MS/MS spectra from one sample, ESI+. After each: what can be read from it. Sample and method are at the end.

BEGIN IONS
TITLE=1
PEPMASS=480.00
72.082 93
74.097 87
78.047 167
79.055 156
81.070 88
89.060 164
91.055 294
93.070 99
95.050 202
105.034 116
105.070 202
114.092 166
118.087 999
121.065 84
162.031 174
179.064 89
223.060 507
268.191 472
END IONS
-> Small ions: 121.065 C8H9O+, 118.087 C5H12NO2+, 114.092 C6H12NO+, 105.070 C8H9+, 95.050 C6H7O+. tR 4.2 min.

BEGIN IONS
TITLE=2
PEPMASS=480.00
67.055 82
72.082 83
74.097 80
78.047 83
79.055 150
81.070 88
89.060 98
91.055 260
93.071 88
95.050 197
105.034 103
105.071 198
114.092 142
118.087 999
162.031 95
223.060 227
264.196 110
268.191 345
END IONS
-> Small ions: 118.087 C5H12NO2+, 114.092 C6H12NO+. tR 4.2 min.

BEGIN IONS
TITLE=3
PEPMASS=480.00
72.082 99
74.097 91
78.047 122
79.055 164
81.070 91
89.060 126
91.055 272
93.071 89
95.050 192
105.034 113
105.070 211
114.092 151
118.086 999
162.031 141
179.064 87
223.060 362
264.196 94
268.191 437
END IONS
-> Small ions: 118.086 C5H12NO2+, 114.092 C6H12NO+, 105.070 C8H9+, 95.050 C6H7O+. tR 4.2 min.

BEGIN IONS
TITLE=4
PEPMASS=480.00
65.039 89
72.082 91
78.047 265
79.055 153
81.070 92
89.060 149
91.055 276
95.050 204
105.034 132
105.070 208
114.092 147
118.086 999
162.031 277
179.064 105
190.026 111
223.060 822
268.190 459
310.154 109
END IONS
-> Small ions: 118.086 C5H12NO2+, 114.092 C6H12NO+, 105.070 C8H9+, 95.050 C6H7O+, 91.055 C7H7+. Commonly read as 91.055 (benzyl or tropylium), though other structures fit. tR 4.2 min.

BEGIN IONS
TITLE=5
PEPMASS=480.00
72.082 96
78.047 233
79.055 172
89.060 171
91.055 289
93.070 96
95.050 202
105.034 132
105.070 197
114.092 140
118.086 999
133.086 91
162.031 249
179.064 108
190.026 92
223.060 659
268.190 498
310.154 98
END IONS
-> Small ions: 133.086 C6H13O3+, 118.086 C5H12NO2+, 114.092 C6H12NO+, 105.070 C8H9+, 95.050 C6H7O+. tR 4.2 min.

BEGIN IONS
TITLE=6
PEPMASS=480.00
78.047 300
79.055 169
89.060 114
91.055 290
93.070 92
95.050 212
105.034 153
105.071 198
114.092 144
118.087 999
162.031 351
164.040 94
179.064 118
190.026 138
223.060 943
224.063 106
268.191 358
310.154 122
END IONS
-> Small ions: 118.087 C5H12NO2+, 114.092 C6H12NO+. tR 4.2 min.

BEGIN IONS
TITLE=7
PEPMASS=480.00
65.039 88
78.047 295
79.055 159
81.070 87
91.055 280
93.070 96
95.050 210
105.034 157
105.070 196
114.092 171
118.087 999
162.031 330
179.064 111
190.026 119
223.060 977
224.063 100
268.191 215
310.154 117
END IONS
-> Small ions: 118.087 C5H12NO2+, 114.092 C6H12NO+, 105.070 C8H9+. tR 4.2 min.

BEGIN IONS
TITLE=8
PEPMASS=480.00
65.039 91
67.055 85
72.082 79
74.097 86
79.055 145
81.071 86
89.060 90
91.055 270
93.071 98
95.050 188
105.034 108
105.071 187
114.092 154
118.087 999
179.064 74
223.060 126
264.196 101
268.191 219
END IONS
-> Small ions: 118.087 C5H12NO2+, 114.092 C6H12NO+. tR 4.2 min.

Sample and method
Organism listed for the study: Water
Study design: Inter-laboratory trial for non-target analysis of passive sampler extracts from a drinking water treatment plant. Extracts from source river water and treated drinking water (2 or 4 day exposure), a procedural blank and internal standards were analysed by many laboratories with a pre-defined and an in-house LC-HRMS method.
Material: river water passive sampler extract
Method: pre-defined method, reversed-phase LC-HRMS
